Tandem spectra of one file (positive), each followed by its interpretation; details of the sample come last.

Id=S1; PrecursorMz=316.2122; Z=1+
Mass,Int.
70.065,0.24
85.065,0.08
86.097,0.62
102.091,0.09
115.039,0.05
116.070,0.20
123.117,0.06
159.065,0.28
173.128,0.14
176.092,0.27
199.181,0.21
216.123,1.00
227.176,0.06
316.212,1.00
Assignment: Fragments: 216.123 C10H18NO4+, 159.065 C7H11O4+, 86.097 C5H12N+. Tentatively COC(=O)CCC(=O)OCCN1C(C)(C)CC(O)CC1(C)C (C16H29NO5, [M+H]+). (p = 0.56). RT = 87 s.
Possible structures for C16H29NO5 [M+H]+ (probability): COC(=O)CCC(=O)OCCN1C(C)(C)CC(O)CC1(C)C (0.56); C=C(CC(=O)OC)OOCCN1C(C)(C)CC(O)CC1(C)C (0.04); not listed (0.40)

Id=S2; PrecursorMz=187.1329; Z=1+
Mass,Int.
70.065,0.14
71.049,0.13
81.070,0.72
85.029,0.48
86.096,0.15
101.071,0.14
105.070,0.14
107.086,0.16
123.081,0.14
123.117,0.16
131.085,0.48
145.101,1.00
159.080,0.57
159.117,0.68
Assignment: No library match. No confident formula. Low-mass fragments fit 85.029 C4H5O2+, 81.070 C6H9+, 71.049 C4H7O+. RT = 97 s

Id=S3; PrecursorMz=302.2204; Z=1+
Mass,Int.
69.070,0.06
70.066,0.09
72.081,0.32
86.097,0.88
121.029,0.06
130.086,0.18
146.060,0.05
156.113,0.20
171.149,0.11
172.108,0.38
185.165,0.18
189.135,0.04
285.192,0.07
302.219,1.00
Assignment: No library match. No confident formula. Low-mass fragments fit 172.108 C7H14N3O2+, 171.149 C9H19N2O+, 156.113 C7H14N3O+, 86.097 C5H12N+, 72.081 C4H10N+. Commonly read as 86.097 (leucine or isoleucine immonium), though other structures fit. RT = 88 s

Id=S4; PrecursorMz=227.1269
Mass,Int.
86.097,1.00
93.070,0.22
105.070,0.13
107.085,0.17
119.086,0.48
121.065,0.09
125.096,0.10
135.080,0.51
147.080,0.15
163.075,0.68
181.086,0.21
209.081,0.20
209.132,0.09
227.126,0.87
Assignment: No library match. No confident formula. Neutral losses: C2H6O to 181.086. Low-mass fragments fit 135.080 C9H11O+, 119.086 C9H11+, 107.085 C8H11+, 93.070 C7H9+, 86.097 C5H12N+. Commonly read as 86.097 (leucine or isoleucine immonium), though other structures fit. RT = 84 s

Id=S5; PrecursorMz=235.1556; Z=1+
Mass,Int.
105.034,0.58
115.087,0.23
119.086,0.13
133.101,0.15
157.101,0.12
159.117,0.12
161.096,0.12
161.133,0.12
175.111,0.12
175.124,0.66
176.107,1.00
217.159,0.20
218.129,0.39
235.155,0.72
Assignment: Peaks explained: 176.107 C11H14NO+, 175.124 C11H15N2+. [M+H]+ of C12H18N4O, probably benzoylagmatine, N=C(N)NCCCCNC(=O)c1ccccc1. (p = 0.74). RT = 109 s.
Possible structures for C12H18N4O [M+H]+ (probability): benzoylagmatine, N=C(N)NCCCCNC(=O)c1ccccc1 (0.74); not listed (0.26)

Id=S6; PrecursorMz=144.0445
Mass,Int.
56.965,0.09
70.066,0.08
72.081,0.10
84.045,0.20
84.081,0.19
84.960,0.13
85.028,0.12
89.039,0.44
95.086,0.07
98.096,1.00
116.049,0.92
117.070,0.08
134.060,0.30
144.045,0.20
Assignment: Assigned ions: 116.049 C8H6N+, 89.039 C7H5+. Ion formula C9H6NO+; adduct and structure open. RT = 92 s

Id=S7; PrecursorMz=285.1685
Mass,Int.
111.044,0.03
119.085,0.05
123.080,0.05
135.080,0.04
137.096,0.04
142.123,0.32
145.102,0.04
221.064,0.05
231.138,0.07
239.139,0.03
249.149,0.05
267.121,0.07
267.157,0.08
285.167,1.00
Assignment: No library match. No confident formula. Neutral losses: H2O to 267.157, 3 H2O to 231.138. Low-mass fragments fit 142.123 C8H16NO+, 137.096 C9H13O+, 135.080 C9H11O+, 123.080 C8H11O+, 119.085 C9H11+. RT = 98 s

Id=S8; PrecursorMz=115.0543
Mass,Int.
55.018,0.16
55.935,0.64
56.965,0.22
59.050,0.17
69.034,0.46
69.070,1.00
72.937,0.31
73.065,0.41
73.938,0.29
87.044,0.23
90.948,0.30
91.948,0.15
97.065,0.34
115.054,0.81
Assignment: Likely inorganic or metal-containing ion. This scan alone may not settle the call. (p = 0.78). RT = 101 s

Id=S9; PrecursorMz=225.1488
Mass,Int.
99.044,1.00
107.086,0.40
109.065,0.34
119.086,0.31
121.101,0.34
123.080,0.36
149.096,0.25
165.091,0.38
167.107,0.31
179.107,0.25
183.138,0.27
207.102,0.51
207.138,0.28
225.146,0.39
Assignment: Peaks explained: 165.091 C10H13O2+, 107.086 C8H11+, 99.044 C5H7O2+. C13H21O3+; most likely C13H20O3 as [M+H]+. No structure assigned. (p = 0.78). RT = 123 s

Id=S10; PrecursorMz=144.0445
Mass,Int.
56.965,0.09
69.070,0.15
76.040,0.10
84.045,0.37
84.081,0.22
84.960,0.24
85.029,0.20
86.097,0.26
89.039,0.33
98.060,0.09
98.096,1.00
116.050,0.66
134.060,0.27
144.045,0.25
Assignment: Fragment formulas: 116.050 C8H6N+, 89.039 C7H5+. Ion formula C9H6NO+; adduct and structure open. RT = 116 s

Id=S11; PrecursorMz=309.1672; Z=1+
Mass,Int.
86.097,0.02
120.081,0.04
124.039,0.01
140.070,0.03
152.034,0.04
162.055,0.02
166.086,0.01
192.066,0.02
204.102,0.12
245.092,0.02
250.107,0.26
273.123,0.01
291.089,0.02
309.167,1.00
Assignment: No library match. No confident formula. Low-mass fragments fit 120.081 C8H10N+, 86.097 C5H12N+. RT = 95 s

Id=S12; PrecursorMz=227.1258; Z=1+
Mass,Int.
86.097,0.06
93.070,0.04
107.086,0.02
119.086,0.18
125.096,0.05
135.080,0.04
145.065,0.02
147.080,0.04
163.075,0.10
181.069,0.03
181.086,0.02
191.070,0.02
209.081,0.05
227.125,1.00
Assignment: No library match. No confident formula. Low-mass fragments fit 135.080 C9H11O+, 125.096 C8H13O+, 119.086 C9H11+, 107.086 C8H11+, 86.097 C5H12N+. Commonly read as 86.097 (leucine or isoleucine immonium), though other structures fit. RT = 108 s

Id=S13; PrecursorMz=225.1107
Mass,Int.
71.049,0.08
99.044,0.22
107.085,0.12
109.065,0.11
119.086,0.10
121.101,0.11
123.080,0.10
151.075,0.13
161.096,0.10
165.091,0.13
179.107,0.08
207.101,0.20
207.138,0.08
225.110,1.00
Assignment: Ion formula probably C10H18NaO4+. Another ion of the same compound would help confirm this. (p = 0.58). RT = 121 s

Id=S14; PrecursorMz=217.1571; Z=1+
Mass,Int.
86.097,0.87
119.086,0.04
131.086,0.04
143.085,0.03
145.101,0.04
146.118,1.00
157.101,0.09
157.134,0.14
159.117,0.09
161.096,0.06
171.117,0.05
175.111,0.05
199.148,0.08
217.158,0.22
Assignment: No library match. No confident formula. Low-mass fragments fit 171.117 C13H15+, 157.101 C12H13+. RT = 123 s

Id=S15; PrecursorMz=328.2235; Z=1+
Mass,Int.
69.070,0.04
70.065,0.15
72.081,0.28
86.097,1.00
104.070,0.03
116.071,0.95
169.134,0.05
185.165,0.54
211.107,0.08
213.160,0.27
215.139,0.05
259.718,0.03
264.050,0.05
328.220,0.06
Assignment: Main product ions: 185.165 C10H21N2O+, 116.071 C5H10NO2+, 86.097 C5H12N+. [M+H]+ of C16H29N3O4; a weak lead is Leu-Val-Pro, CC(C)CC(N)C(=O)NC(C(=O)N1CCCC1C(=O)O)C(C)C or something close to it. Likely class: Carboxylic acids and derivatives. (p = 0.52). RT = 110 s.
Possible structures for C16H29N3O4 [M+H]+ (probability): Ile-Val-Pro, CCC(C)C(N)C(=O)NC(C(=O)N1CCCC1C(=O)O)C(C)C (0.10); Val-Ile-Pro, CCC(C)C(NC(=O)C(N)C(C)C)C(=O)N1CCCC1C(=O)O (0.08); Leu-Val-Pro, CC(C)CC(N)C(=O)NC(C(=O)N1CCCC1C(=O)O)C(C)C (0.06); Val-Leu-Pro, CC(C)CC(NC(=O)C(N)C(C)C)C(=O)N1CCCC1C(=O)O (0.04); not listed (0.72)

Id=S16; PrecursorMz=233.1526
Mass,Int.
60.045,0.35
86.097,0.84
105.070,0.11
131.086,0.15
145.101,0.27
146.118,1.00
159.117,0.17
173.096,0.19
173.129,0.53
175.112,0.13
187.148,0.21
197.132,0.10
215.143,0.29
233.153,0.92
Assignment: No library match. No confident formula. Neutral losses: H2O to 215.143, 2 H2O to 197.132, CH2O2 to 187.148. Low-mass fragments fit 105.070 C8H9+, 86.097 C5H12N+. Commonly read as 86.097 (leucine or isoleucine immonium), though other structures fit. RT = 110 s

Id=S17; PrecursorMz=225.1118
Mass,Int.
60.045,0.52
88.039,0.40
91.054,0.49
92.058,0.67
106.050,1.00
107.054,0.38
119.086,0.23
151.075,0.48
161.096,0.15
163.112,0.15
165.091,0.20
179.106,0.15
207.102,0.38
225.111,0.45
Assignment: Ion formula probably C12H17O4+. This scan alone may not settle the call. RT = 98 s

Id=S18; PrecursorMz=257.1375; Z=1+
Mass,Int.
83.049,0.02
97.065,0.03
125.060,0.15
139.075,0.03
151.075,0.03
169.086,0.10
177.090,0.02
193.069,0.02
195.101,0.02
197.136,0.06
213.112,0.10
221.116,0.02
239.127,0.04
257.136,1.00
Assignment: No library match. Formula candidates: C13H21O5+ 0.73. Top candidate: [M+H]+ of C13H20O5. Under C13H21O5+: main product ions: 239.127 C13H19O4+, 213.112 C11H17O4+, 169.086 C9H13O3+, 151.075 C9H11O2+, 139.075 C8H11O2+, 125.060 C7H9O2+. Neutral losses: H2O to 239.127, 2 H2O to 221.116. RT = 108 s

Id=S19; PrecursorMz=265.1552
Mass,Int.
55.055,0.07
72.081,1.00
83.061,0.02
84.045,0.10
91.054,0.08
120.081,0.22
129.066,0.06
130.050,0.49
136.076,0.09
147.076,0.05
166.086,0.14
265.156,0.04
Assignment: Fragment formulas: 166.086 C9H12NO2+, 130.050 C5H8NO3+, 120.081 C8H10N+, 72.081 C4H10N+. [M+H]+ of C14H20N2O3; probably Valylphenylalanine, CC(C)C(N)C(=O)NC(Cc1ccccc1)C(=O)O or a near isomer. (p = 0.72). RT = 113 s.
Possible structures for C14H20N2O3 [M+H]+ (probability): Valylphenylalanine, CC(C)C(N)C(=O)NC(Cc1ccccc1)C(=O)O (0.72); not listed (0.28)

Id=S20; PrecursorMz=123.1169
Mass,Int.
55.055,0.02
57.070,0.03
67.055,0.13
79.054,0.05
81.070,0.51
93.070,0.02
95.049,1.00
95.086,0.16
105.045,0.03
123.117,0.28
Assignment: Main product ions: 95.086 C7H11+, 81.070 C6H9+. Ion formula C9H15+; adduct and structure open. RT = 118 s

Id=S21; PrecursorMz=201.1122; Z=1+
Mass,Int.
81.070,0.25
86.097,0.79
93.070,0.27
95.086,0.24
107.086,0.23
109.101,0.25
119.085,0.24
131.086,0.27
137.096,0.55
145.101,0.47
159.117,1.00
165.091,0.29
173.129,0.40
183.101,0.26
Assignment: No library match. No confident formula. Neutral losses: H2O to 183.101, 2 H2O to 165.091, CH2O2 + H2O to 137.096. Low-mass fragments fit 137.096 C9H13O+, 109.101 C8H13+, 95.086 C7H11+, 93.070 C7H9+, 81.070 C6H9+. RT = 94 s

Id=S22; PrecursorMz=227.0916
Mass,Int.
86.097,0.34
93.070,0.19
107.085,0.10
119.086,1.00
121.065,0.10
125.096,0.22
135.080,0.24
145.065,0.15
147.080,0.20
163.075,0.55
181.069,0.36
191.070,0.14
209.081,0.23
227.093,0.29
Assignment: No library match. No confident formula. Neutral losses: H2O to 209.081, 2 H2O to 191.070, CH2O2 + H2O to 163.075. Low-mass fragments fit 135.080 C9H11O+, 125.096 C8H13O+, 121.065 C8H9O+, 119.086 C9H11+, 93.070 C7H9+. RT = 104 s

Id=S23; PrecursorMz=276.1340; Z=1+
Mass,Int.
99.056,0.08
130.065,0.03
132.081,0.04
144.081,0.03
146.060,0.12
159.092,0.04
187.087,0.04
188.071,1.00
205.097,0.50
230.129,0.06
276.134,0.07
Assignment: Fragments: 230.129 C13H16N3O+, 205.097 C11H13N2O2+, 188.071 C11H10NO2+, 146.060 C9H8NO+, 132.081 C9H10N+, 99.056 C4H7N2O+. [M+H]+ of C14H17N3O3; probably Alanyl-tryptophan, CC(N)C(=O)NC(Cc1c[nH]c2ccccc12)C(=O)O or a near isomer. (p = 0.74). RT = 103 s.
Possible structures for C14H17N3O3 [M+H]+ (probability): Alanyl-tryptophan, CC(N)C(=O)NC(Cc1c[nH]c2ccccc12)C(=O)O (0.74); not listed (0.26)

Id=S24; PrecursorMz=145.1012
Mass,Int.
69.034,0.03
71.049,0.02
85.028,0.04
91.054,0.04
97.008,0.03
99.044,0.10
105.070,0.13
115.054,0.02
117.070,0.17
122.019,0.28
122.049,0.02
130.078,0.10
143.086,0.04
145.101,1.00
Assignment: Main product ions: 117.070 C9H9+, 115.054 C9H7+, 105.070 C8H9+, 91.054 C7H7+. Ion formula probably C11H13+. RT = 120 s

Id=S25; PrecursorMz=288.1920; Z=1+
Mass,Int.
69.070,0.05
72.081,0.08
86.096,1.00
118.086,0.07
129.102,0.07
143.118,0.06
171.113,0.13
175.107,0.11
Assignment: Main product ions: 175.107 C7H15N2O3+, 171.113 C8H15N2O2+, 86.096 C5H12N+. [M+H]+ of C13H25N3O4; a weak lead is Ile-Gly-Val, CCC(C)C(N)C(=O)NCC(=O)NC(C(=O)O)C(C)C or something close to it. Likely class: Polypeptides. (p = 0.57). RT = 125 s.
Possible structures for C13H25N3O4 [M+H]+ (probability): Ile-Gly-Val, CCC(C)C(N)C(=O)NCC(=O)NC(C(=O)O)C(C)C (0.57); Leu-Gly-Val, CC(C)CC(N)C(=O)NCC(=O)NC(C(=O)O)C(C)C (0.06); not listed (0.37)

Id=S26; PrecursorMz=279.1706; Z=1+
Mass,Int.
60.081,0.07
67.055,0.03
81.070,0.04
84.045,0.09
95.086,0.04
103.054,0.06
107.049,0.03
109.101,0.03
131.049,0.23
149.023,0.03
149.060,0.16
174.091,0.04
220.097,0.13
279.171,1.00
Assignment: Fragment formulas: 149.060 C9H9O2+, 131.049 C9H7O+. C15H23N2O3+; most likely C15H23N2O3 as [M]+. No structure assigned. (p = 0.89). RT = 94 s.
Possible structures for C15H23N2O3 [M]+ (probability): C[N+](C)(C)CCC(=O)NC(Cc1ccccc1)C(=O)O (in silico) (0.21); not listed (0.79)

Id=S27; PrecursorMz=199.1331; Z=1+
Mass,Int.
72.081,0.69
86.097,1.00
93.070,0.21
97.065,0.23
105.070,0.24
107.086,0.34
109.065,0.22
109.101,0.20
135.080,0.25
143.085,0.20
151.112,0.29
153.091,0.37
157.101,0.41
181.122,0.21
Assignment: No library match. No confident formula. Neutral losses: H2O to 181.122, C2H6O to 153.091. Low-mass fragments fit 153.091 C9H13O2+, 151.112 C10H15O+, 109.065 C7H9O+, 107.086 C8H11+, 97.065 C6H9O+. RT = 103 s

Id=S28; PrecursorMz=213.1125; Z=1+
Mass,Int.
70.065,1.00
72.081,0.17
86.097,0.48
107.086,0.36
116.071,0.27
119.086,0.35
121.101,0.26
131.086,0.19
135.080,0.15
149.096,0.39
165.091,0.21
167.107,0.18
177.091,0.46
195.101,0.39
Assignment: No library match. No confident formula. Neutral losses: H2O to 195.101, 2 H2O to 177.091, CH2O2 to 167.107, CH2O2 + H2O to 149.096. Low-mass fragments fit 149.096 C10H13O+, 119.086 C9H11+, 107.086 C8H11+, 72.081 C4H10N+, 70.065 C4H8N+. Commonly read as 70.065 (proline immonium), though other structures fit. RT = 105 s

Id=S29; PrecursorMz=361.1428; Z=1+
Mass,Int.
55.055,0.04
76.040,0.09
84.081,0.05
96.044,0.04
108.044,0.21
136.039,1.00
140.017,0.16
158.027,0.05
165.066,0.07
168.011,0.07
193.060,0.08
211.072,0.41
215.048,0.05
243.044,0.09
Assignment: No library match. Formula candidates: C15H25N2O6S+ 0.56. Top candidate: [M+H]+ of C15H24N2O6S. Under C15H25N2O6S+: fragment formulas: 211.072 C9H11N2O4+, 140.017 C6H6NOS+, 136.039 C7H6NO2+, 108.044 C6H6NO+. RT = 103 s

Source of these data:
Source given for the study: environmental samples
Acquired on: Q Exactive
Method: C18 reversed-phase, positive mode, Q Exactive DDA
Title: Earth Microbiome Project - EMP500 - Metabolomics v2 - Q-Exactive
